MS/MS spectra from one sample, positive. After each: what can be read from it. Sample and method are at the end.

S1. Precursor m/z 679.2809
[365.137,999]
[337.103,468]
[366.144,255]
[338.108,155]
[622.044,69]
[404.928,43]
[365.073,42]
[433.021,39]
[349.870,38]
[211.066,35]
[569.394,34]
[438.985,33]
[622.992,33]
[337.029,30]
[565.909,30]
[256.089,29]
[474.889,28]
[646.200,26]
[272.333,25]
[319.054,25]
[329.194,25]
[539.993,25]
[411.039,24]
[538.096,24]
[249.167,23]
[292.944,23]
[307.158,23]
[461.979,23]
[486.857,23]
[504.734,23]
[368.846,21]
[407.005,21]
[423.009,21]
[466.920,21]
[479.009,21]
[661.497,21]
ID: Formula candidates: C30H47O17+ (59% of fragment height). Observed at 1.4 min.

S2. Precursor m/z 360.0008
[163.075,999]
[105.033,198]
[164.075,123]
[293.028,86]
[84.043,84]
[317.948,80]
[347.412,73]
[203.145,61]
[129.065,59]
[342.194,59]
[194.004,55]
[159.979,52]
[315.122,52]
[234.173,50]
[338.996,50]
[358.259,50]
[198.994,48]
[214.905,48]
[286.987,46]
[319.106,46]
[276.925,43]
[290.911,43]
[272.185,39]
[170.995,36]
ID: Formula candidates: C10H13NNaO8P2+ (56% of fragment height). Observed at 2.0 min.

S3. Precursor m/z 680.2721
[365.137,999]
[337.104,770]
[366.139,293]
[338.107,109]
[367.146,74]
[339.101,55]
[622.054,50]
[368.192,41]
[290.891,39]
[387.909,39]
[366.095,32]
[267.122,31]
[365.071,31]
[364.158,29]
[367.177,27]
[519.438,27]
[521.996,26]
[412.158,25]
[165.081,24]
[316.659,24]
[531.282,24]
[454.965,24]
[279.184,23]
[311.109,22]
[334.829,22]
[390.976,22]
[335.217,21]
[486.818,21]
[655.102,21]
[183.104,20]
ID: Formula candidates: C36H42NO12+ (78% of fragment height). Observed at 2.4 min.

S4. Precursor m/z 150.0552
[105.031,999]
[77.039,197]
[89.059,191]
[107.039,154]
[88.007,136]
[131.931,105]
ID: Small ions: 77.039 C6H5+. Observed at 2.9 min.

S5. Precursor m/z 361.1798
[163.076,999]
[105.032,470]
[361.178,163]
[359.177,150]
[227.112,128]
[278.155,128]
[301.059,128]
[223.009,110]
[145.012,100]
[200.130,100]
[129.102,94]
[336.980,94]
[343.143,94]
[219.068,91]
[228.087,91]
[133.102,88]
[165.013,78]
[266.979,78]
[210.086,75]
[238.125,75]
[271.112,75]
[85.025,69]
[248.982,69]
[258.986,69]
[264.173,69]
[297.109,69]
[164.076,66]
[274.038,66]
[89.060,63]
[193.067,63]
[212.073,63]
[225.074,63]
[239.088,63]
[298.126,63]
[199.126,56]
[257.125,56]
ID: Small ions: 133.102 C10H13+, 89.060 C4H9O2+. Observed at 3.7 min.

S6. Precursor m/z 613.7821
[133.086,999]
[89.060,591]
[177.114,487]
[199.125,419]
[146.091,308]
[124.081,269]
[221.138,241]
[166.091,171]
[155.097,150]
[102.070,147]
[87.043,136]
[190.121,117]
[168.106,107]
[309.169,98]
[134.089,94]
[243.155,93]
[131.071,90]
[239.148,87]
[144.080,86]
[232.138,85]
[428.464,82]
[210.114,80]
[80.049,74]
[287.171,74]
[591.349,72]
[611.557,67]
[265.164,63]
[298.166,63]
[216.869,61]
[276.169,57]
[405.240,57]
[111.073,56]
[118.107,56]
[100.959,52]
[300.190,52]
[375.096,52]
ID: Small ions: 89.060 C4H9O2+, 87.043 C4H7O2+, 80.049 C5H6N+. Observed at 4.2 min.

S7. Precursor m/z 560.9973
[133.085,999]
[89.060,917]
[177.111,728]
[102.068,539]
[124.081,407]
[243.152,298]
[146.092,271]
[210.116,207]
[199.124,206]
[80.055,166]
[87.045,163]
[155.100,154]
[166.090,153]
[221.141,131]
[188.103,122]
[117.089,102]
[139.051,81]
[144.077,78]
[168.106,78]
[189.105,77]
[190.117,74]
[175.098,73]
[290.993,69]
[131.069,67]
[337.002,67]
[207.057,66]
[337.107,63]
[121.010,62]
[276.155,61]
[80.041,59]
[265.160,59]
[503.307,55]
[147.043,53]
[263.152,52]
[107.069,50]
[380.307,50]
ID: Small ions: 89.060 C4H9O2+, 87.045 C4H7O2+. Observed at 4.3 min.

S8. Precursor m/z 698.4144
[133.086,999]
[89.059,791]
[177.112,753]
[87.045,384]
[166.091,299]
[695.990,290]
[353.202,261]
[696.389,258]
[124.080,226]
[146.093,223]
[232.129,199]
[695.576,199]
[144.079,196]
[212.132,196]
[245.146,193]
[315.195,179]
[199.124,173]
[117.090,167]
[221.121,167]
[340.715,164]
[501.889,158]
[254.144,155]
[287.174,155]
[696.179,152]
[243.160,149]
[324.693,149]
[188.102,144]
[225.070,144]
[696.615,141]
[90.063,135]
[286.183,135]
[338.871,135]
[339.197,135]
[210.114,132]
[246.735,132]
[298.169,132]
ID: Small ions: 89.059 C4H9O2+, 87.045 C4H7O2+. Observed at 4.3 min.

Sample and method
Source: Homo sapiens
Mass spectrometer: impact
Preparation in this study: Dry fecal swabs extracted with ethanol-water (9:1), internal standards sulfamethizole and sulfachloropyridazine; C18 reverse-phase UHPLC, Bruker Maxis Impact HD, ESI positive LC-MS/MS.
Sample metadata: time: day 18; material: feces; method: C18 reverse phase, ESI positive, Maxis Impact HD; clinical group: healthy; extract: ethanol-water (9:1)
Project: Malawi Legume Study
